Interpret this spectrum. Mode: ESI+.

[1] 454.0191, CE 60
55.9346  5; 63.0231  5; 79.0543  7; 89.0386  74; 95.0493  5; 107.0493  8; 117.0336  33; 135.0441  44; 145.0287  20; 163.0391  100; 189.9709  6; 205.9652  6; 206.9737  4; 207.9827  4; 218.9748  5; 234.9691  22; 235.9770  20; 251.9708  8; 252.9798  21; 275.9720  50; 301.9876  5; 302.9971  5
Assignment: Low-mass fragments fit 107.0493 C7H7O+, 95.0493 C6H7O+, 89.0386 C7H5+, 79.0543 C6H7+. Retention 176 s.

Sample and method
Organism or sample type: Cormus domestica
Acquired on: Thermo Q Exactive Orbitrap
Sample: material: fruit; method: positive mode, data-dependent top5 MS2; time: T3 (ripening stage 3); extract: ethanol:water 4:1; chromatography: Reversed phase; ACQUITY UPLC BEH C18 (100 x 2.1mm,1.7um)
Project: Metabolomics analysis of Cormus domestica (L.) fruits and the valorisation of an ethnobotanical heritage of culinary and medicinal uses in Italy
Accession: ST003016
